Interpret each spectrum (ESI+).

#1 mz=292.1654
tall: 210.0871 [C9H12N3O3+] | medium: 83.0860 [C6H11+]	193.0608 [C9H9N2O3+]	192.0766 [C9H10N3O2+]	103.0757 [C5H11O2+] | short: 211.0903	175.0501 [C9H7N2O2+]	87.0446 [C4H7O2+]	292.1662 [precursor]	193.0809	149.0709 [C8H9N2O+]	194.0640	275.1119	89.0603	85.0662	84.0903	129.0927
-> Likely formula C15H21N3O3 ([M+H]+, ion C15H22N3O3+). tR 179 s.

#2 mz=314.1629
tall: 123.0918 [C7H11N2+]	103.0757 [C5H11O2+] | medium: 89.0602	297.1904	133.0859	147.1015	149.0709 [C8H9N2O+] | short: 177.1120	124.0953	298.1938	166.0973 [C8H12N3O+]	108.0684	104.0790	167.1176 [C9H15N2O+]	193.0969 [C10H13N2O2+]	106.0654	134.0893	192.0766	314.1607 [precursor]	148.1047	271.1552	150.0744	90.0634	209.1384
-> Best ion formula, uncertain: C16H20N5O2+. tR 126 s.

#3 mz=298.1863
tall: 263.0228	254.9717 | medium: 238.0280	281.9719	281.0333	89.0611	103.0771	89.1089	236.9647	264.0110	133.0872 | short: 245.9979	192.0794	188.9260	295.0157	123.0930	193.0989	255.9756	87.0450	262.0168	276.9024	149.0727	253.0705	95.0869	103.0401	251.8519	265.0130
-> Likely formula C12H24O7 ([M+NH4]+, ion C12H28NO7+). Much of the strong signal is not assigned to this ion. tR 44 s.

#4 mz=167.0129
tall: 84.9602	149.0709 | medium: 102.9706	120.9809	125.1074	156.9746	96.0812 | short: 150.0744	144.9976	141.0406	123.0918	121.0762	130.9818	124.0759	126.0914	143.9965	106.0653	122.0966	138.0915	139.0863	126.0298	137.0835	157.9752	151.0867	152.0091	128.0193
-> Likely inorganic or metal-containing ion. This scan alone may not settle the call. tR 18 s.

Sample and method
Sample origin: Homo sapiens
Instrument: Q Exactive
Preparation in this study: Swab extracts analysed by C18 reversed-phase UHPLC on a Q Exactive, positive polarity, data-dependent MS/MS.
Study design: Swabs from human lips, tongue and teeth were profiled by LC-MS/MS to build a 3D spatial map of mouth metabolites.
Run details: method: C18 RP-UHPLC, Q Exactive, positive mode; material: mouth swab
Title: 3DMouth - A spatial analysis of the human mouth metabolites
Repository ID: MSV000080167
